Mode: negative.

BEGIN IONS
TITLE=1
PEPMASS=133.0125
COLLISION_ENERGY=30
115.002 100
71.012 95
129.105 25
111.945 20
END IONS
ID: Best ion formula, uncertain: C4H5O5-. (p = 0.77) The spectrum may be mixed. Elutes at 1 s.
Assigned peaks: 71.012: C3H3O2- (loss of CH2O3) | 115.002: C4H3O4- (loss of H2O)

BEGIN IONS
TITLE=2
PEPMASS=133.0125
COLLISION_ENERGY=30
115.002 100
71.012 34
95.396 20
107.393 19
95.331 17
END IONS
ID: The ion is C4H5O5-. (p = 0.92) The spectrum may be mixed. Elutes at 47 s.
Assigned peaks: 71.012: C3H3O2- (loss of CH2O3) | 115.002: C4H3O4- (loss of H2O)

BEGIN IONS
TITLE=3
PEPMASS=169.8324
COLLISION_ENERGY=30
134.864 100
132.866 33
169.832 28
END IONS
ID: Reads as inorganic or metal-containing ion. A better scan would help confirm this. (p = 0.78). Elutes at 48 s.

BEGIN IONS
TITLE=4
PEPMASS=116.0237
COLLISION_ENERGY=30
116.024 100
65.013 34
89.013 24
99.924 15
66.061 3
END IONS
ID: Ion C6H2N3-, likely [M-H]- of C6H3N3; structure open. The spectrum may be mixed. Elutes at 50 s.

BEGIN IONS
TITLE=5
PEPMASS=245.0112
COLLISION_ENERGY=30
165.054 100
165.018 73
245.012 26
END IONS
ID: Ion C9H9O6S-, likely [M-H]- of C9H10O6S; structure open. (p = 0.73) The spectrum may be mixed. Elutes at 59 s.
Assigned peaks: 165.018: C8H5O4- (loss of CH4O2S) | 165.054: C9H9O3- (loss of SO3) | 245.012: C9H9O6S- (precursor)

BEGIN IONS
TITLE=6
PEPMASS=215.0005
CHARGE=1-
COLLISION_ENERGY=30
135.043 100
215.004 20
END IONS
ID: Ion C8H7O5S-, likely [M-H]- of C8H8O5S; structure open. A better scan would help confirm this. (p = 0.81). Elutes at 61 s.
Chance of each structure for C8H8O5S [M-H]-: 0.19 4-acetylphenyl hydrogen sulfate, CC(=O)c1ccc(OS(=O)(=O)O)cc1 | 0.08 2,3-dihydro-1-benzofuran-4-yl hydrogen sulfate, O=S(=O)(O)Oc1cccc2c1CCO2 | 0.07 3-acetylphenol sulfate, CC(=O)c1cccc(OS(=O)(=O)O)c1 | 0.66 not listed
Assigned peaks: 135.043: C8H7O2- (loss of SO3)

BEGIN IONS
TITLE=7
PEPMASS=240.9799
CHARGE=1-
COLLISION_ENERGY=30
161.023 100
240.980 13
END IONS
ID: Ion C9H5O6S-, likely [M-H]- of C9H6O6S; structure open. (p = 0.81). Elutes at 62 s.
Chance of each structure for C9H6O6S [M-H]-: 0.16 Umbelliferone sulfate, O=c1ccc2ccc(OS(=O)(=O)O)cc2o1 | 0.84 not listed
Assigned peaks: 161.023: C9H5O3- (loss of SO3) | 240.980: C9H5O6S- (precursor)

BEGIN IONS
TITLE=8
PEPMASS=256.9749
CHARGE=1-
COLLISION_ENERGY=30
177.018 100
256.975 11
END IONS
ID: The ion is C9H5O7S-. A better scan would help confirm this. (p = 0.95). Elutes at 63 s.
Chance of each structure for C9H6O7S [M-H]-: 0.11 (7-hydroxy-2-oxochromen-6-yl) hydrogen sulfate, O=c1ccc2cc(OS(=O)(=O)O)c(O)cc2o1 | 0.89 not listed
Assigned peaks: 177.018: C9H5O4- (loss of SO3) | 256.975: C9H5O7S- (precursor)

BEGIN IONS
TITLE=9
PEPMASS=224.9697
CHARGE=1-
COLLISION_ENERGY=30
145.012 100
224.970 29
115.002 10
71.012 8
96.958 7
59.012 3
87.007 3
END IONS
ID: Ion C5H5O8S-, likely [M-H]- of C5H6O8S; structure open. (p = 0.84). Elutes at 64 s.
Chance of each structure for C5H6O8S [M-H]-: 0.11 O=C1OC(CO)C(O)=C1OS(=O)(=O)O (in silico) | 0.06 O=C1OC(CO)C(OS(=O)(=O)O)=C1O (in silico) | 0.83 not listed
Assigned peaks: 71.012: C3H3O2- (loss of C2H2O6S) | 96.958: HO4S- (loss of C5H4O4) | 115.002: C4H3O4- (loss of CH2O4S) | 145.012: C5H5O5- (loss of SO3) | 224.970: C5H5O8S- (precursor)

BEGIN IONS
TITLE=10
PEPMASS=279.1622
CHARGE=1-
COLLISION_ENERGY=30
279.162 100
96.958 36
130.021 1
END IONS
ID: Best ion formula, uncertain: C13H27O4S-. (p = 0.70). Elutes at 67 s.
Chance of each structure for C13H28O4S [M-H]-: 0.27 tridecyl hydrogen sulfate, CCCCCCCCCCCCCOS(=O)(=O)O | 0.05 10-methyldodecyl hydrogen sulfate, CCC(C)CCCCCCCCCOS(=O)(=O)O | 0.04 7-methyldodecyl hydrogen sulfate, CCCCCC(C)CCCCCCOS(=O)(=O)O | 0.03 11-methyldodecyl hydrogen sulfate, CC(C)CCCCCCCCCCOS(=O)(=O)O | 0.03 2-methyldodecyl hydrogen sulfate, CCCCCCCCCCC(C)COS(=O)(=O)O | 0.58 not listed
Assigned peaks: 96.958: HO4S- (loss of C13H26) | 279.162: C13H27O4S- (precursor)

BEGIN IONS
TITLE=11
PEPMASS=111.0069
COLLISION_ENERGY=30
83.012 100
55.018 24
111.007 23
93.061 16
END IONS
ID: Best ion formula, uncertain: C5H3O3-. Possibly formed in the source. (p = 0.90). Elutes at 71 s.
Assigned peaks: 55.018: C3H3O- (loss of C2O2) | 83.012: C4H3O2- (loss of CO) | 111.007: C5H3O3- (precursor)

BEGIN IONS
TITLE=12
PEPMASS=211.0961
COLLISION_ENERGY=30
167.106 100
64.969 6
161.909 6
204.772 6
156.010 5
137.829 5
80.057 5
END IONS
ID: Ion C11H15O4-, likely [M-H]- of C11H16O4; structure open. A better scan would help confirm this. (p = 0.76). Elutes at 73 s.
Assigned peaks: 167.106: C10H15O2- (loss of CO2)

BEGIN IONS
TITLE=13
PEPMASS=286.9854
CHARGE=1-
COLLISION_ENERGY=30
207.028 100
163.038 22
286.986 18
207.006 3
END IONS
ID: Ion C10H7O8S-, likely [M-H]- of C10H8O8S; structure open. (p = 0.89). Elutes at 77 s.
Assigned peaks: 163.038: C9H7O3- (loss of CO5S) | 207.028: C10H7O5- (loss of SO3) | 286.986: C10H7O8S- (precursor)

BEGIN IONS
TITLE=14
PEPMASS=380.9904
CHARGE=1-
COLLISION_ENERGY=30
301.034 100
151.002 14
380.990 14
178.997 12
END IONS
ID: Tentatively quercetin 3'-sulfate, O=c1c(O)c(-c2ccc(O)c(OS(=O)(=O)O)c2)oc2cc(O)cc(O)c12 or a related isomer (C15H10O10S, [M-H]-). (p = 0.52). Elutes at 77 s.
Chance of each structure for C15H10O10S [M-H]-: 0.30 Quercetin 3-O-sulfate, O=c1c(OS(=O)(=O)O)c(-c2ccc(O)c(O)c2)oc2cc(O)cc(O)c12 | 0.19 quercetin 3'-sulfate, O=c1c(O)c(-c2ccc(O)c(OS(=O)(=O)O)c2)oc2cc(O)cc(O)c12 | 0.11 O=c1c(O)c(-c2ccc(OS(=O)(=O)O)c(O)c2)oc2cc(O)cc(O)c12 | 0.40 not listed
Assigned peaks: 301.034: C15H9O7- (loss of SO3) | 380.990: C15H9O10S- (precursor)

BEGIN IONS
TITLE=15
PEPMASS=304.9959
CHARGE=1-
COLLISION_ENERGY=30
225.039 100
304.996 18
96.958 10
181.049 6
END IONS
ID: Ion C10H9O9S-, likely [M-H]- of C10H10O9S; structure open. (p = 0.86). Elutes at 78 s.
Assigned peaks: 96.958: HO4S- | 181.049: C9H9O4- (loss of CO5S) | 225.039: C10H9O6- (loss of SO3) | 304.996: C10H9O9S- (precursor)

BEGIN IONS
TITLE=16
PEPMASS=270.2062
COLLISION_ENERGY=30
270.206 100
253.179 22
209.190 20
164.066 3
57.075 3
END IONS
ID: Best ion formula, uncertain: C15H28NO3-. (p = 0.68). Elutes at 81 s.
Assigned peaks: 209.190: C14H25O- (loss of CH3NO2) | 253.179: C15H25O3- (loss of NH3) | 270.206: C15H28NO3- (precursor)

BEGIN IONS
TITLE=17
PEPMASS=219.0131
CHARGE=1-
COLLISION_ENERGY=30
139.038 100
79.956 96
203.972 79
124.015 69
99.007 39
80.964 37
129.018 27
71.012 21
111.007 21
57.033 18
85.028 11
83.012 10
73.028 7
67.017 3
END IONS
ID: The ion is C7H7O8-. Elutes at 84 s.

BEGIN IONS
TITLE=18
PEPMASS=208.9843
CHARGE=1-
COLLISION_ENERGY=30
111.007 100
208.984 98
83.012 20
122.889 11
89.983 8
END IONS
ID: [M+Cl]- of C6H6O6; best candidate, uncertain: Dehydroascorbic acid, O=C1OC(C(O)CO)C(=O)C1=O. Another ion of the same compound would help confirm this. (p = 0.58). Elutes at 85 s.
Assigned peaks: 83.012: C4H3O2- (loss of C2H3ClO4) | 111.007: C5H3O3- (loss of CH3ClO3) | 208.984: C6H6ClO6- (precursor)

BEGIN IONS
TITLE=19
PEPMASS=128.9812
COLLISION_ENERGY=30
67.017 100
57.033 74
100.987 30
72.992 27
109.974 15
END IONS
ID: Best ion formula, uncertain: C4HO5-. A better scan would help confirm this. Much of the strong signal is not assigned to this ion. The spectrum may be mixed. Elutes at 86 s.

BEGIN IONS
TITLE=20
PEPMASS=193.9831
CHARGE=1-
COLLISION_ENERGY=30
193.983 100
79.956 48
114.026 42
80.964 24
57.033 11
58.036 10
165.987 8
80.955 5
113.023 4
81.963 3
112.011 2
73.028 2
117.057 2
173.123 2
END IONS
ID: Ion C5H5O6S-, likely [M-H]- of C5H6O6S; structure open. The selected precursor is its M+1 isotope peak. (p = 0.89). Elutes at 88 s.

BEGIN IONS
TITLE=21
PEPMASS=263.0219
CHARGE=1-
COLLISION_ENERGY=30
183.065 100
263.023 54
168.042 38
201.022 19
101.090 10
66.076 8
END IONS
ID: Best ion formula, uncertain: C9H11O7S-. Another ion of the same compound would help confirm this. (p = 0.51). Elutes at 89 s.
Assigned peaks: 183.065: C9H11O4- (loss of SO3) | 201.022: C8H9O4S- (loss of CH2O3) | 263.023: C9H11O7S- (precursor)

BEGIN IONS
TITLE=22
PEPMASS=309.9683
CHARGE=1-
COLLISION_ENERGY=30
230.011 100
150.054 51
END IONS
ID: Ion C8H8NO8S2-, likely [M-H]- of C8H9NO8S2; structure open. (p = 0.98). Elutes at 90 s.
Assigned peaks: 150.054: C8H8NO2- (loss of O6S2) | 230.011: C8H8NO5S- (loss of SO3)

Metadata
Organism: Homo sapiens
Instrument: Thermo Q Exactive Plus Orbitrap
Method: HILIC, negative mode
Time: time point 7
Material: jejunum lumen supernatant
Sample: factor: Time point 7
Project: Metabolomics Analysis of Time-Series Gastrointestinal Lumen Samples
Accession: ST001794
